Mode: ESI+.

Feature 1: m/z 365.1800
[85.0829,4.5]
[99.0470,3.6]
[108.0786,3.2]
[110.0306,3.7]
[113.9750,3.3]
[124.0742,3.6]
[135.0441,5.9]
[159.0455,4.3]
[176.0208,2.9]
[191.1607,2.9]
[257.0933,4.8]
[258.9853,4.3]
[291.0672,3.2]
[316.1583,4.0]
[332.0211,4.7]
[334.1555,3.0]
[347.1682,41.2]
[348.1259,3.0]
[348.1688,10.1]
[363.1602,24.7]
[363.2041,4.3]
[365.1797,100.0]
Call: Best ion formula, uncertain: C15H26N4NaO5+. This ion alone may not settle the call. Eluted at 2.4 min.

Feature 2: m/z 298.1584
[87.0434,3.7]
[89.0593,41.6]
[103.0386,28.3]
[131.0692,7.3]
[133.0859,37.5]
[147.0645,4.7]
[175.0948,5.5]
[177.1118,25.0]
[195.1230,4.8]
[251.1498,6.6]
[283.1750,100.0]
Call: Small ions: 89.0593 C4H9O2+. No confident formula. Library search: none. Eluted at 2.4 min.

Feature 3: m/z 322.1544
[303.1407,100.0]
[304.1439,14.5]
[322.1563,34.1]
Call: Best ion formula, uncertain: C19H20N3O2+. A better scan would help confirm this. Eluted at 2.2 min.

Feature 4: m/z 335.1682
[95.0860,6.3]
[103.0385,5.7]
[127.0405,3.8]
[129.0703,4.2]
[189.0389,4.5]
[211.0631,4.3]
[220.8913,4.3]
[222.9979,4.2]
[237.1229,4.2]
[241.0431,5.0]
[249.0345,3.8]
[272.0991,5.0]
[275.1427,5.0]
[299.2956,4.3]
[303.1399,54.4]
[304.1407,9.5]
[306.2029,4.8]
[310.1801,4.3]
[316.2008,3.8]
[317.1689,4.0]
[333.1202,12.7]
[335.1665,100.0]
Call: Small ions: 129.0703 C10H9+, 103.0385 C4H7O3+, 95.0860 C7H11+. No confident formula. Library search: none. Eluted at 2.5 min.

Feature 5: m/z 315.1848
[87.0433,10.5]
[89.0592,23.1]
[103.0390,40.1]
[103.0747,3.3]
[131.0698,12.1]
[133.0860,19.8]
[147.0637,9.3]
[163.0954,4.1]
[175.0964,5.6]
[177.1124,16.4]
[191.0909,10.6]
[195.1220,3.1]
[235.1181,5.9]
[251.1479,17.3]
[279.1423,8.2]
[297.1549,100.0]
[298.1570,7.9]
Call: Probably not a sample metabolite as such: magnesium adduct ion, MgC15H31O3S+. (p = 0.50). Eluted at 2.4 min.

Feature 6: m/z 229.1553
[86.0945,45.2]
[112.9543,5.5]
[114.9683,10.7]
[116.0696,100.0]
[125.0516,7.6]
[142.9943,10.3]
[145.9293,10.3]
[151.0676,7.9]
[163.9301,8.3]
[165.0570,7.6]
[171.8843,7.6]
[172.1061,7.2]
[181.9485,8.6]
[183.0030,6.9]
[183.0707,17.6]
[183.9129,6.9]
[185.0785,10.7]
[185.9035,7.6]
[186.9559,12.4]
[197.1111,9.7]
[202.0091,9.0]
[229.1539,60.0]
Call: The ion is C11H21N2O3+. A better scan would help confirm this. Eluted at 2.2 min.

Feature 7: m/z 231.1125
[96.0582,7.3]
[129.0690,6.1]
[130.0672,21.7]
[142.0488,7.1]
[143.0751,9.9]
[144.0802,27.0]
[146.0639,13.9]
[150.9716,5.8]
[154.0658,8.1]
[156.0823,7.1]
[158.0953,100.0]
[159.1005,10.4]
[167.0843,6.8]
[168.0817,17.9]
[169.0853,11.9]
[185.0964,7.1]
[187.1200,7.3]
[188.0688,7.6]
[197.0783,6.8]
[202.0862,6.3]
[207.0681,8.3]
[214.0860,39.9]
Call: Losses from the precursor: NH3 to 214.0860. Ranked ion formulas (unconfirmed): C13H15N2O2+, score 0.97. Top candidate: [M+H]+ of C13H14N2O2. If C13H15N2O2+: peaks explained: 214.0860 C13H12NO2+, 202.0862 C12H12NO2+, 158.0953 C11H12N+, 154.0658 C11H8N+, 144.0802 C10H10N+, 129.0690 C10H9+. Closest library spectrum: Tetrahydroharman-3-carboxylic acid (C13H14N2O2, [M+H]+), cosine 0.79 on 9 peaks; too weak to name it. Eluted at 2.4 min.

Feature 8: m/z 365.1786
[84.9318,2.6]
[171.1338,2.7]
[181.0703,3.2]
[190.0836,3.4]
[207.0429,2.7]
[221.1334,2.7]
[227.1068,3.3]
[259.1312,2.8]
[262.0164,2.7]
[277.1117,3.2] C18H14FN2+
[280.0263,3.5]
[291.0919,2.8] C18H12FN2O+
[321.0880,3.0]
[321.1217,9.4]
[328.1018,4.2]
[347.1664,44.7] C21H20FN4+
[348.1705,6.4]
[349.1729,4.1]
[354.8106,4.2]
[363.1631,8.5]
[363.1914,4.4]
[365.1778,100.0] C21H22FN4O+ precursor
Call: [M+H]+ of C21H21FN4O; best candidate, uncertain: Cc1ccc(C2C=C(c3ccc(F)cc3)Nc3nc(CCCO)nn32)cc1. A better scan would help confirm this. (p = 0.51). Eluted at 2.4 min.
Structure candidates for C21H21FN4O [M+H]+, most likely first: Cc1ccc(C2C=C(c3ccc(F)cc3)Nc3nc(CCCO)nn32)cc1, p=0.51; none of these, p=0.49

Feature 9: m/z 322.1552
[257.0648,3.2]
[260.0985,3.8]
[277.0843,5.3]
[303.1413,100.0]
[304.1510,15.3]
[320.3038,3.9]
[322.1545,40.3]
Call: Best ion formula, uncertain: C19H20N3O2+. Eluted at 2.2 min.

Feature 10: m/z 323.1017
[105.0694,5.5] C8H9+
[145.0163,10.1]
[159.0532,5.1]
[163.0301,12.1]
[181.0408,6.4]
[189.0410,8.4]
[192.0987,5.1]
[202.0672,4.8]
[207.0562,8.6] C13H7N2O+
[211.0584,5.1]
[233.0666,13.9] C12H11NO4+•
[243.0300,6.6]
[247.0352,7.0]
[251.0789,12.5]
[253.0759,5.1]
[258.1249,5.5]
[260.1947,5.3]
[275.0067,5.9]
[277.0978,100.0] C17H13N2O2+
[288.0934,5.1]
[296.1153,4.8]
[321.1438,9.3]
Call: Best ion formula, uncertain: C18H15N2O4+. A better scan would help confirm this. (p = 0.78). Eluted at 2.2 min.

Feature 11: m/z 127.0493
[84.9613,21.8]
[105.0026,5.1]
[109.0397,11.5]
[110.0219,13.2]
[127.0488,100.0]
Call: Best ion formula, uncertain: C5H7N2O2+. A better scan would help confirm this. Eluted at 0.6 min.

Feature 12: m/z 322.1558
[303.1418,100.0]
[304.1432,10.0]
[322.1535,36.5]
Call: Best ion formula, uncertain: C19H20N3O2+. A better scan would help confirm this. Eluted at 2.3 min.

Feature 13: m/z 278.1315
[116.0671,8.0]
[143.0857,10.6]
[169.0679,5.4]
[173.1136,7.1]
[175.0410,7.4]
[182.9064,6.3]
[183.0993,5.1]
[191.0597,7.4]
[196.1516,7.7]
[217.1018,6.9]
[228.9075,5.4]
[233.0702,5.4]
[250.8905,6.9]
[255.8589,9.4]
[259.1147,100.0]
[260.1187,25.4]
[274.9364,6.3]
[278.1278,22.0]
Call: Small ions: 143.0857 C11H11+. Ranked ion formulas (unconfirmed): C14H20N3OS+, score 0.15. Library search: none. Eluted at 2.0 min.

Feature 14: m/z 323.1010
[113.0682,4.4]
[125.0089,3.8]
[143.0000,3.8]
[145.0159,15.6]
[160.9717,3.8]
[163.0271,7.1]
[189.0439,3.6]
[199.1645,4.4]
[207.0550,15.8] C13H7N2O+
[215.0854,3.7]
[232.1149,4.3]
[233.0683,18.1] C12H11NO4+•
[243.1060,4.4]
[245.1216,4.3]
[251.0815,20.6] C15H11N2O2+
[261.0876,4.1]
[274.0846,4.7]
[277.0960,100.0] C17H13N2O2+
[278.0958,11.2]
[279.0872,3.7]
[295.1036,15.4]
[321.1529,3.8]
Call: Best ion formula, uncertain: C18H15N2O4+. A better scan would help confirm this. (p = 0.77). Eluted at 2.2 min.

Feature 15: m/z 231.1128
[97.9882,3.8]
[107.0473,3.9]
[120.0578,5.1]
[130.0641,5.8] C9H8N+ indolylmethyl (quinolinium)
[143.0714,11.1]
[145.0837,4.6]
[154.0635,10.9]
[156.0803,3.7]
[157.0953,15.3]
[158.0962,97.3] C11H12N+
[166.0423,3.6]
[168.0824,13.1]
[169.0884,4.8]
[187.1236,6.8] C12H15N2+
[188.0743,18.9]
[196.0737,4.8]
[197.9948,4.2]
[198.1114,4.7]
[210.0622,3.6]
[214.0855,33.9] C13H12NO2+
[215.0971,5.5]
[231.1126,100.0] C13H15N2O2+ precursor
Call: Likely Tetrahydroharman-3-carboxylic acid, CC1NC(C(=O)O)Cc2c1[nH]c1ccccc21 (C13H14N2O2, [M+H]+). A better scan would help confirm this. (p = 0.77). Eluted at 2.4 min.
Structure candidates for C13H14N2O2 [M+H]+, most likely first: Tetrahydroharman-3-carboxylic acid, CC1NC(C(=O)O)Cc2c1[nH]c1ccccc21, p=0.77; none of these, p=0.23

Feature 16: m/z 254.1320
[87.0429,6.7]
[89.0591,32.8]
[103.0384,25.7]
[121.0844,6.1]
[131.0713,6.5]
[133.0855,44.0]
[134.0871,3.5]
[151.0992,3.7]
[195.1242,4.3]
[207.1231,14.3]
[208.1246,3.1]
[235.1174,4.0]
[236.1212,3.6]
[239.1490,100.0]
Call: Small ions: 87.0429 C4H7O2+. No confident formula. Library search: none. Eluted at 2.2 min.

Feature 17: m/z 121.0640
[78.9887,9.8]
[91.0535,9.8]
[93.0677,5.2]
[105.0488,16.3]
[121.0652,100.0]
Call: The ion is C8H9O+. A better scan would help confirm this. Eluted at 0.6 min.

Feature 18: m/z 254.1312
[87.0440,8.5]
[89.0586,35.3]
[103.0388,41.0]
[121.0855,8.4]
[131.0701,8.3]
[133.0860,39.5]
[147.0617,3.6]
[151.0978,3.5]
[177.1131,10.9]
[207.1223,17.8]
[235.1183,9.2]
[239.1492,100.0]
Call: No confident formula. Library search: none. Eluted at 2.2 min.

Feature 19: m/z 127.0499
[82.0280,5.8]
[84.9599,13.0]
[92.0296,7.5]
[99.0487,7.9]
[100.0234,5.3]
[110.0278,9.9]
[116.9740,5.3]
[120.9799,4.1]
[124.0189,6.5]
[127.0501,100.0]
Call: C5H7N2O2+; most likely C5H6N2O2 as [M+H]+. No structure assigned. Eluted at 0.6 min.

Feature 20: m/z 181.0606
[118.0299,4.8]
[123.0185,5.9] C5H3N2O2+
[135.0569,5.0]
[136.0396,28.7] C7H6NO2+
[139.0685,9.0]
[141.9539,5.5]
[154.0491,38.7] C7H8NO3+
[155.0547,3.7]
[156.9421,5.9]
[164.0340,5.7] C8H6NO3+
[181.0612,100.0] C8H9N2O3+ precursor
Call: C8H9N2O3+; most likely C8H8N2O3 as [M+H]+. No structure assigned. (p = 0.87). Eluted at 2.4 min.
Structure candidates for C8H8N2O3 [M+H]+, most likely first: 6-carbamoyl-2-methylpyridine-3-carboxylic acid, Cc1nc(C(N)=O)ccc1C(=O)O, p=0.08; 2-(6-carbamoyl-2-pyridinyl)acetic acid, NC(=O)c1cccc(CC(=O)O)n1, p=0.04; none of these, p=0.88

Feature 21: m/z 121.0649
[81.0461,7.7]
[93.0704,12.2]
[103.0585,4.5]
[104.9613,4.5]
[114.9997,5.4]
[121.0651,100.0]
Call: The ion is C8H9O+. Eluted at 0.6 min.

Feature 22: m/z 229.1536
[86.0953,29.1] C5H12N+
[87.0998,9.1]
[107.0873,9.1]
[109.0794,8.2]
[116.0715,100.0] C5H10NO2+
[132.1013,7.2] C6H14NO2+
[142.1283,10.5]
[150.0754,8.8]
[150.9773,9.5]
[163.9444,11.4]
[175.0164,9.8]
[176.1387,15.4]
[181.9483,6.5]
[185.0276,7.5]
[185.1564,9.1]
[186.9575,21.2]
[199.1121,9.1]
[206.0385,7.2]
[208.9905,9.8]
[210.0678,7.2]
[216.9975,8.2]
[229.1520,39.9] C11H21N2O3+ precursor
Call: C11H21N2O3+; most likely C11H20N2O3 as [M+H]+. No structure assigned. Class: Carboxylic acids and derivatives. A better scan would help confirm this. (p = 0.91). Eluted at 2.2 min.
Structure candidates for C11H20N2O3 [M+H]+, most likely first: H-Ile-Pro-OH, CCC(C)C(N)C(=O)N1CCCC1C(=O)O, p=0.17; Leucylproline, CC(C)CC(N)C(=O)N1CCCC1C(=O)O, p=0.13; none of these, p=0.70

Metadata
Species: Homo sapiens
Acquired on: maXis
Study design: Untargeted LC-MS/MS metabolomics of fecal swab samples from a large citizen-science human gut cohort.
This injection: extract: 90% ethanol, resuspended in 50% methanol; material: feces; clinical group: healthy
Dataset: AmericanGut3K dataset
Keywords: Fecal
